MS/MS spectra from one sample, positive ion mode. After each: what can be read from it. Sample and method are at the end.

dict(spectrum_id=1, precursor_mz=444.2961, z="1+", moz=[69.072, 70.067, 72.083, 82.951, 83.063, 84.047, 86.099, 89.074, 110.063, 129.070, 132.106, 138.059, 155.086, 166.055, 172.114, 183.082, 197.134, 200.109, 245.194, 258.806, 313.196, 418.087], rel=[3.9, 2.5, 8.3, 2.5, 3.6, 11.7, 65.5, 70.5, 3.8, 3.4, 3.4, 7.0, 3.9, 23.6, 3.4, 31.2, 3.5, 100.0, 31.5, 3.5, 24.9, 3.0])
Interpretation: Tentative composition C23H42NO7+. This spectrum alone may not be enough to confirm it. Some main peaks are unassigned, so the spectrum may be mixed. tR 242 s.

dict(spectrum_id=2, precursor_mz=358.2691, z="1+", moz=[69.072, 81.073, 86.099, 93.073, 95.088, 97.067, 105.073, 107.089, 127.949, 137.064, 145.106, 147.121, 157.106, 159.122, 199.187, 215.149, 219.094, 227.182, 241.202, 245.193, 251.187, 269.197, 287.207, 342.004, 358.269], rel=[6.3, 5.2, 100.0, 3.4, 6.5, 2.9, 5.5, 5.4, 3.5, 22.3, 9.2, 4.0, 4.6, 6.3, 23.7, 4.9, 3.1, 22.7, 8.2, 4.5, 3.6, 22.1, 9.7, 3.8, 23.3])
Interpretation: Tentative composition C18H36N3O4+. This scan alone may not settle the call. Some main peaks are unassigned, so the spectrum may be mixed. tR 268 s.

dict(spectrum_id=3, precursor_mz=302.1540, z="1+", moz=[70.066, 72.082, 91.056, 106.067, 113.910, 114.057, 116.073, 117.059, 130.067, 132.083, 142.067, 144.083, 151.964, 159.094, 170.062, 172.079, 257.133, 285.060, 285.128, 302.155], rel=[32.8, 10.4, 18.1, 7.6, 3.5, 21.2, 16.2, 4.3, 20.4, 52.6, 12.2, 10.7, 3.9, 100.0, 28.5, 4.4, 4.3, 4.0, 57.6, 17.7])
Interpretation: Tentative composition C13H24N3O3S+. Another ion of the same compound would help confirm this. tR 233 s.
Fragment ions: 144.083 C7H14NS+; 159.094 C7H15N2S+; 170.062 C8H12NOS+; 172.079 C8H14NOS+; 257.133 C12H21N2O2S+ (loss of CH3NO); 285.128 C13H21N2O3S+ (loss of NH3); 302.155 C13H24N3O3S+ precursor

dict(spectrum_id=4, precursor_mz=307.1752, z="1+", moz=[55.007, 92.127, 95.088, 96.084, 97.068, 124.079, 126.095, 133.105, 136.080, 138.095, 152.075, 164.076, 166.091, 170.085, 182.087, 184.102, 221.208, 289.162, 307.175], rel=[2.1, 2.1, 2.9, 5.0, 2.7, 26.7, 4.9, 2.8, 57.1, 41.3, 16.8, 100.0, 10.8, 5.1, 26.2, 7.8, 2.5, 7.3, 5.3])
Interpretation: Tentative composition C14H27O7+. Another ion of the same compound would help confirm this. Some main peaks are unassigned, so the spectrum may be mixed. tR 267 s.

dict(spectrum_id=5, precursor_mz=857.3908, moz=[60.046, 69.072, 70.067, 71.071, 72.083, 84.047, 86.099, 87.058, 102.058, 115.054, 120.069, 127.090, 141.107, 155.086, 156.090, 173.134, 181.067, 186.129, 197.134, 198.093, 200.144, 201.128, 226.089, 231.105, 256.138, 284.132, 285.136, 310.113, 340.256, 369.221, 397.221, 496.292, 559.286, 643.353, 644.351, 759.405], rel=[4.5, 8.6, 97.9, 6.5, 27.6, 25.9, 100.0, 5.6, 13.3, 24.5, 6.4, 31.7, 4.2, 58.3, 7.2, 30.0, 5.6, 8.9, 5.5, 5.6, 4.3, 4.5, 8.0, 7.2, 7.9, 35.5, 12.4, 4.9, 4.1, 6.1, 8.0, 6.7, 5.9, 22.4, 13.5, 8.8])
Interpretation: Tentative composition C36H57N8O16+. Another ion of the same compound would help confirm this. Some main peaks are unassigned, so the spectrum may be mixed. tR 237 s.

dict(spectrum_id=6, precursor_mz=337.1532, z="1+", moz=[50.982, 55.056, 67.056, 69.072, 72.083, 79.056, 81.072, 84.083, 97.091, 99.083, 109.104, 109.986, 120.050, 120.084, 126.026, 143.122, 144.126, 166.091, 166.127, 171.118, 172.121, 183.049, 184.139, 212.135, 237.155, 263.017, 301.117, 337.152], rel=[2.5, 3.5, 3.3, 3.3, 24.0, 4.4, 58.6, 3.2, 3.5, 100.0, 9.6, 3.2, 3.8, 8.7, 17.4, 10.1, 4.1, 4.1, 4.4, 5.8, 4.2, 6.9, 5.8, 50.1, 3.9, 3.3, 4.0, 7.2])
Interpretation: Tentative composition C15H26KN2O4+. Another ion of the same compound would help confirm this. Some main peaks are unassigned, so the spectrum may be mixed. tR 238 s.

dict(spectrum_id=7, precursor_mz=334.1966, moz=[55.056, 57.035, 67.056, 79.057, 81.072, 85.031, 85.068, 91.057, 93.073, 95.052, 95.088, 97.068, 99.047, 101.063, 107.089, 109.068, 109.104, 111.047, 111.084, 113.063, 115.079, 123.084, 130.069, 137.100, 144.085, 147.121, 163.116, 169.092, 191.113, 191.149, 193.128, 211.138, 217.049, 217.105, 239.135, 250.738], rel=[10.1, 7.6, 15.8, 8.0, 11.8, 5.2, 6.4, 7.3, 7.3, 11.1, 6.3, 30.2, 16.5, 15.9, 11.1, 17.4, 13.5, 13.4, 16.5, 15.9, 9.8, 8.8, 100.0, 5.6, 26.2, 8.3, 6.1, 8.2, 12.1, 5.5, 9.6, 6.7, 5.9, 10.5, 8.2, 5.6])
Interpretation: Tentative composition C14H28N3O6+. This spectrum alone may not be enough to confirm it. Some main peaks are unassigned, so the spectrum may be mixed. tR 281 s.

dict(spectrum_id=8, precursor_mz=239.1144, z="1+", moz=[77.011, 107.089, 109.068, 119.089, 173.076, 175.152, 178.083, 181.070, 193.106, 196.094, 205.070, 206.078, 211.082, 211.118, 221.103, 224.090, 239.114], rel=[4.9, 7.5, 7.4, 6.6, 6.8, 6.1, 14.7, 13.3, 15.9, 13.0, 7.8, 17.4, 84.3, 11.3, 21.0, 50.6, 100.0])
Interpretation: Precursor loses H2O to 221.103. Tentative formulas, best first: C10H15N4O3+, score 0.66. Top candidate: [M+H]+ of C10H14N4O3. Under C10H15N4O3+: main product ions: 221.103 C10H13N4O2+, 211.082 C8H11N4O3+. tR 250 s.

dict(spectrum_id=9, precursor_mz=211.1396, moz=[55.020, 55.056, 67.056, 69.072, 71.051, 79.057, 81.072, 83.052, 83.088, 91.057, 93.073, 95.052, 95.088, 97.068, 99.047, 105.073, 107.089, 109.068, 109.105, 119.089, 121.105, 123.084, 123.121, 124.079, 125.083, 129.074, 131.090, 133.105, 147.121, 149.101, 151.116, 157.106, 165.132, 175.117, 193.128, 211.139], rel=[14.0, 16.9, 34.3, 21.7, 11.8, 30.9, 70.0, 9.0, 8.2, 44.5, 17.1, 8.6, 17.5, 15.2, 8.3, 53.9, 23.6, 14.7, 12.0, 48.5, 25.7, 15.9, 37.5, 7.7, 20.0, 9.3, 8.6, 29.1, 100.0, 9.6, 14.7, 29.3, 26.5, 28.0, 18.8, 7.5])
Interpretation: Precursor loses H2O to 193.128, 2 H2O to 175.117. tR 279 s.

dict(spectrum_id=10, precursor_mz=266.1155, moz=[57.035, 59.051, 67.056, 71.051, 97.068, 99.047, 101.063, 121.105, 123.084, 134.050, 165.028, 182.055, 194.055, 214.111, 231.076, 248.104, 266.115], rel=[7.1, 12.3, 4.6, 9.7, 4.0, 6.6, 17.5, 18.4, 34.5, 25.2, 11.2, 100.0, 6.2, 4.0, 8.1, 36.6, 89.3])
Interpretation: Tentative composition C12H21KNO3+. Another ion of the same compound would help confirm this. Some main peaks are unassigned, so the spectrum may be mixed. tR 261 s.

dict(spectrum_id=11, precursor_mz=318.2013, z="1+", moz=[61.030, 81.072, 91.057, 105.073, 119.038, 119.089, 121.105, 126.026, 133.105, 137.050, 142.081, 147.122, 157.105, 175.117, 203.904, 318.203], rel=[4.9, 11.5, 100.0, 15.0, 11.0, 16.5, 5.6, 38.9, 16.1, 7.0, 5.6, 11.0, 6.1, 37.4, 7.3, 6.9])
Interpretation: Tentative composition C14H28N3O5+. This scan alone may not settle the call. Some main peaks are unassigned, so the spectrum may be mixed. tR 234 s.

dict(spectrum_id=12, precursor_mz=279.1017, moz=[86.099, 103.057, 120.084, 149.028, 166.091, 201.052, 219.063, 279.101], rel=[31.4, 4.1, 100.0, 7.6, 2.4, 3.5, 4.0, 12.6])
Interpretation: Tentative composition C10H19N2O5S+. This spectrum alone may not be enough to confirm it. tR 247 s.
Fragment ions: 103.057 C5H11S+; 120.084 C5H14NS+; 279.101 C10H19N2O5S+ precursor
Candidates for C10H18N2O5S [M+H]+, with the chance of each: Met-Glu, CSCCC(N)C(=O)NC(CCC(=O)O)C(=O)O 0.32; something else 0.68

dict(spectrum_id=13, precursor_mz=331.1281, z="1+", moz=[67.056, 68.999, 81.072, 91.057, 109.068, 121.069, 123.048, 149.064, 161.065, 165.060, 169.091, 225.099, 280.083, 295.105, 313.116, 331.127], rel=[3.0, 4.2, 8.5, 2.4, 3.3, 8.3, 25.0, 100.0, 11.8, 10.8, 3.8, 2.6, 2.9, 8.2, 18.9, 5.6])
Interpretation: Precursor loses H2O to 313.116. Tentative formulas, best first: C18H20FN2OS+, score 0.51. Top candidate: [M+H]+ of C18H19FN2OS. Under C18H20FN2OS+: main product ions: 313.116 C18H18FN2S+, 121.069 C5H13OS+. tR 253 s.

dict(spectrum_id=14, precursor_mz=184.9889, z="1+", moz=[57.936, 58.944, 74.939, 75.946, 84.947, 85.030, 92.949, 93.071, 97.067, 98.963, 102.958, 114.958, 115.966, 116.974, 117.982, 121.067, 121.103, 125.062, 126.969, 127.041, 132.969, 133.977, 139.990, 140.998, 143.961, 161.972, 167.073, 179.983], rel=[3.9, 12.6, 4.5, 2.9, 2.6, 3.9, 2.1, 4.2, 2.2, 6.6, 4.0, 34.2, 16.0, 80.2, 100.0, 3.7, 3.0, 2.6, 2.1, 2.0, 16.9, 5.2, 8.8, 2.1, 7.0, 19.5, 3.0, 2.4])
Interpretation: Likely inorganic or metal-containing ion. tR 231 s.

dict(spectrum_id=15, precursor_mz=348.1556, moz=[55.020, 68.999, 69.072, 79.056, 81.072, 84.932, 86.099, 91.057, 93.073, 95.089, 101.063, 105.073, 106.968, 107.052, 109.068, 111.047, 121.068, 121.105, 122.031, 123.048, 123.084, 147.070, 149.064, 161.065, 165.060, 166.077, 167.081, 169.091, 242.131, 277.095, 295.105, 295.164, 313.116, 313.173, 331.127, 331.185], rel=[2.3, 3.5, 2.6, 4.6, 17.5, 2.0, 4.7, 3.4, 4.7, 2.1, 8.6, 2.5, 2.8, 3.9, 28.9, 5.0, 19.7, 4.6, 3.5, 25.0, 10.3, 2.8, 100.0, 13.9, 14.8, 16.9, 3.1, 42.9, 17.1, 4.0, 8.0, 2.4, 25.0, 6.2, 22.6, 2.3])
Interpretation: Tentative composition C17H22N3O5+. Some main peaks are unassigned, so the spectrum may be mixed. tR 251 s.

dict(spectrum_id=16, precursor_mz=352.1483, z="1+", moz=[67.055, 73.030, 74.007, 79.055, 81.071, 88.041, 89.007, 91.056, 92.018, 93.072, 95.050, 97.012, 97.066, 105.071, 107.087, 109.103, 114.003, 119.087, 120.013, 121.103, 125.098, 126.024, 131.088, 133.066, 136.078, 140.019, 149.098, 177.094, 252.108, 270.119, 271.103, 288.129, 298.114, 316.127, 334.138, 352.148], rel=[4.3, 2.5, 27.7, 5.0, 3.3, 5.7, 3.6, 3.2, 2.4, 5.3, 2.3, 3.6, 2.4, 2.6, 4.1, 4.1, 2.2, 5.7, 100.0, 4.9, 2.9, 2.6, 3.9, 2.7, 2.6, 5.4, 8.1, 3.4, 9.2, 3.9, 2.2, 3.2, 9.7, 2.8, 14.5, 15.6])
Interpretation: Tentative composition C17H20F2N3O3+. This scan alone may not settle the call. tR 227 s.
Fragment ions: 79.055 C3H8FO+; 93.072 C4H10FO+; 107.087 C5H12FO+; 119.087 C6H12FO+; 121.103 C6H14FO+; 298.114 C17H14F2N3+ (loss of 3 H2O); 352.148 C17H20F2N3O3+ precursor

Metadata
Organism or sample type: Mus musculus
Acquired on: Q Exactive
Data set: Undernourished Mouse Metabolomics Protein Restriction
